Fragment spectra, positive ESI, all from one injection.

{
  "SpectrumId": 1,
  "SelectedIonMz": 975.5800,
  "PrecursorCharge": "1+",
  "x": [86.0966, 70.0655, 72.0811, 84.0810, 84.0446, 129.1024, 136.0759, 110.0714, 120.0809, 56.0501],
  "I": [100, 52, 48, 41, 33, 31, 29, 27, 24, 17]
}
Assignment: Small ions: 136.0759 C8H10NO+, 129.1024 C6H13N2O+, 120.0809 C8H10N+, 110.0714 C5H8N3+, 86.0966 C5H12N+, 84.0810 C5H10N+, 84.0446 C4H6NO+, 72.0811 C4H10N+, 70.0655 C4H8N+, 56.0501 C3H6N+. Often a marker: 136.0759 (tyrosine immonium), 120.0809 (phenylalanine immonium), 110.0714 (histidine immonium); isomers are possible. It comes off at 279 s.

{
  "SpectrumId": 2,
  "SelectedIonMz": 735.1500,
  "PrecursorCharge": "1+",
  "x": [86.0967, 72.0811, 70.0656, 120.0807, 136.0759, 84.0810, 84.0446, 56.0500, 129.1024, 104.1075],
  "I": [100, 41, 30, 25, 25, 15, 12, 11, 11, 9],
  "annotation": ["C5H12N+", "C4H10N+", "C4H8N+", "C8H10N+", "C8H10NO+", "C5H10N+", "C4H6NO+", "C3H6N+", "C6H13N2O+", "C5H14NO+"]
}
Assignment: Tentative composition C28H31N8O12S2+. Confidence 0.63. It comes off at 355 s.
Structure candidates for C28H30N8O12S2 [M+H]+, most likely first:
- CC1CN(c2nc(Nc3cc(S(=O)(=O)O)cc4cc(S(O)(O)O)c(N=Nc5cc(C(=O)O)cc(C(=O)O)c5)c(O)c34)[nH]c(=O)n2)C(C)CN1C 0.29
- CC1CN(c2nc(Nc3cc(S(=O)(=O)O)cc4cc(S(=O)(=O)O)c(N=Nc5cc(COO)cc(C(=O)O)c5)c(O)c34)[nH]c(=O)n2)C(C)CN1C 0.10
- none of these 0.61

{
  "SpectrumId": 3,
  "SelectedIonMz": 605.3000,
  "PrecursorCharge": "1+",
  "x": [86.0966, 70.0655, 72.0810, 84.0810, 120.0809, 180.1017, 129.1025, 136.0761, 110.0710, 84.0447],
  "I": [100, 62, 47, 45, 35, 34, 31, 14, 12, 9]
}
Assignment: Candidate ion formulas, none certain: C30H45N4O7S+, score 0.09. Small ions: 136.0761 C8H10NO+, 129.1025 C6H13N2O+, 120.0809 C8H10N+, 110.0710 C5H8N3+, 86.0966 C5H12N+, 84.0810 C5H10N+, 84.0447 C4H6NO+, 72.0810 C4H10N+, 70.0655 C4H8N+. Often a marker: 120.0809 (phenylalanine immonium), 86.0966 (leucine or isoleucine immonium), 84.0810 (lysine or pipecolate immonium); isomers are possible. It comes off at 267 s.

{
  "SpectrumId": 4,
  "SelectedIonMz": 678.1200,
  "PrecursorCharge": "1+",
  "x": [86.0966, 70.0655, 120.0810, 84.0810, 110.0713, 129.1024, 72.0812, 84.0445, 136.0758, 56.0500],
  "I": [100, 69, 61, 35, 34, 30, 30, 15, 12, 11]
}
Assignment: Small ions: 136.0758 C8H10NO+, 129.1024 C6H13N2O+, 120.0810 C8H10N+, 110.0713 C5H8N3+, 86.0966 C5H12N+, 84.0810 C5H10N+, 84.0445 C4H6NO+, 72.0812 C4H10N+, 70.0655 C4H8N+, 56.0500 C3H6N+. Often a marker: 120.0810 (phenylalanine immonium), 110.0713 (histidine immonium), 86.0966 (leucine or isoleucine immonium); isomers are possible. It comes off at 265 s.

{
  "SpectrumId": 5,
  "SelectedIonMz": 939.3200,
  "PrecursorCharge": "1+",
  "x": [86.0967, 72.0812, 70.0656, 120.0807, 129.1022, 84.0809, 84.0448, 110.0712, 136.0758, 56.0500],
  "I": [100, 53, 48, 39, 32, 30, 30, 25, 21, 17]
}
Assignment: Small ions: 136.0758 C8H10NO+, 129.1022 C6H13N2O+, 120.0807 C8H10N+, 110.0712 C5H8N3+, 86.0967 C5H12N+, 84.0809 C5H10N+, 84.0448 C4H6NO+, 72.0812 C4H10N+, 70.0656 C4H8N+, 56.0500 C3H6N+. Often a marker: 136.0758 (tyrosine immonium), 120.0807 (phenylalanine immonium), 110.0712 (histidine immonium); isomers are possible. It comes off at 334 s.

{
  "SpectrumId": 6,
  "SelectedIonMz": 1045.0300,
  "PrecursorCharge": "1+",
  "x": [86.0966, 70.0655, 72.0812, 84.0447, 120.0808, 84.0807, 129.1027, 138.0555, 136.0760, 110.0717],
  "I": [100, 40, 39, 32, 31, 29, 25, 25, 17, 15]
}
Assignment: Small ions: 138.0555 C7H8NO2+, 136.0760 C8H10NO+, 129.1027 C6H13N2O+, 120.0808 C8H10N+, 110.0717 C5H8N3+, 86.0966 C5H12N+, 84.0807 C5H10N+, 84.0447 C4H6NO+, 72.0812 C4H10N+, 70.0655 C4H8N+. Often a marker: 136.0760 (tyrosine immonium), 120.0808 (phenylalanine immonium), 86.0966 (leucine or isoleucine immonium); isomers are possible. It comes off at 312 s.

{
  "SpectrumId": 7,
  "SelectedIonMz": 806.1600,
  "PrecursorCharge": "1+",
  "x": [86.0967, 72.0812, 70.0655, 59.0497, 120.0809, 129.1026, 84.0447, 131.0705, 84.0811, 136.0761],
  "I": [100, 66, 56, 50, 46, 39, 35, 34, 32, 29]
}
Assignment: Small ions: 136.0761 C8H10NO+, 131.0705 C6H11O3+, 129.1026 C6H13N2O+, 120.0809 C8H10N+, 86.0967 C5H12N+, 84.0811 C5H10N+, 84.0447 C4H6NO+, 72.0812 C4H10N+, 70.0655 C4H8N+, 59.0497 C3H7O+. Often a marker: 136.0761 (tyrosine immonium), 120.0809 (phenylalanine immonium), 86.0967 (leucine or isoleucine immonium); isomers are possible. It comes off at 318 s.

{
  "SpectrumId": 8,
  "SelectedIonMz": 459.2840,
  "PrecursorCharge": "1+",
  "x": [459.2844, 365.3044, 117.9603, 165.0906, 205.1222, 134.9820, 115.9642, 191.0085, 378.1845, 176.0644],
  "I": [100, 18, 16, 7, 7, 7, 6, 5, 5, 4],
  "annotation": ["C22H45NaO6P+ (precursor)", "C21H42NaO3+ (loss of CH3O3P)", "", "C10H13O2+", "C13H17O2+", "CH5NaO4P+", "", "C4H9NaO5P+", "", ""]
}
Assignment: C22H45NaO6P+; most likely C22H45O6P as [M+Na]+. No structure assigned. Another ion of the same compound would help confirm this. Confidence 0.71. It comes off at 500 s.

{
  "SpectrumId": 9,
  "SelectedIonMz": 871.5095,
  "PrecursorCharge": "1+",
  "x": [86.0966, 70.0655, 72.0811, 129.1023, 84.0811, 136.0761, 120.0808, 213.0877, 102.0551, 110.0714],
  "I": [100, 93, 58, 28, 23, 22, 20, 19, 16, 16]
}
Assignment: Small ions: 136.0761 C8H10NO+, 129.1023 C6H13N2O+, 120.0808 C8H10N+, 110.0714 C5H8N3+, 102.0551 C4H8NO2+, 86.0966 C5H12N+, 84.0811 C5H10N+, 72.0811 C4H10N+, 70.0655 C4H8N+. Often a marker: 136.0761 (tyrosine immonium), 120.0808 (phenylalanine immonium), 110.0714 (histidine immonium); isomers are possible. It comes off at 221 s.

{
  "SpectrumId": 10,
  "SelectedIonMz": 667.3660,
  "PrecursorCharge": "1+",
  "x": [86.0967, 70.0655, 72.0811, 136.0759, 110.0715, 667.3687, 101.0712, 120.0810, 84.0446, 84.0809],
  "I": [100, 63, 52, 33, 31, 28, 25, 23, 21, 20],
  "annotation": ["C5H12N+", "C4H8N+", "C4H10N+", "C8H10NO+", "C5H8N3+", "C29H52N6NaO10+ (precursor)", "C4H9N2O+", "C8H10N+", "C4H6NO+", "C5H10N+"]
}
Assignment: Tentative composition C29H52N6NaO10+. Another ion of the same compound would help confirm this. Confidence 0.63. It comes off at 164 s.

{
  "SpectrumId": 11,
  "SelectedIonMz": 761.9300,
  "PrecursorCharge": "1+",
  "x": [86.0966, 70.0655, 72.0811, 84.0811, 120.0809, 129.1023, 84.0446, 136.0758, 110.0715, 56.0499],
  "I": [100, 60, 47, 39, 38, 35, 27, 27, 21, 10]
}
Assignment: Small ions: 136.0758 C8H10NO+, 129.1023 C6H13N2O+, 120.0809 C8H10N+, 110.0715 C5H8N3+, 86.0966 C5H12N+, 84.0811 C5H10N+, 84.0446 C4H6NO+, 72.0811 C4H10N+, 70.0655 C4H8N+, 56.0499 C3H6N+. Often a marker: 136.0758 (tyrosine immonium), 120.0809 (phenylalanine immonium), 110.0715 (histidine immonium); isomers are possible. It comes off at 259 s.

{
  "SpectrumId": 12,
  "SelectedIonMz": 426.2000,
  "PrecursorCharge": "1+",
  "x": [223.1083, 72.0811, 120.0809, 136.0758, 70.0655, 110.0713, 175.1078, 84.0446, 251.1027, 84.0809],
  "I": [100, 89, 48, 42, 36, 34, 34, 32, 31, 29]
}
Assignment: Small ions: 136.0758 C8H10NO+, 120.0809 C8H10N+, 110.0713 C5H8N3+, 84.0809 C5H10N+, 84.0446 C4H6NO+, 72.0811 C4H10N+, 70.0655 C4H8N+. Often a marker: 136.0758 (tyrosine immonium), 120.0809 (phenylalanine immonium), 110.0713 (histidine immonium); isomers are possible. It comes off at 48 s.

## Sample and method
Sample origin: Mus musculus
Acquired on: Q Exactive
Material: caecum
Method: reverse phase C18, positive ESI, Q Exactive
Extract: methanol-water (1:1)
Dataset: ABX 3D Mouse Plates 1-16
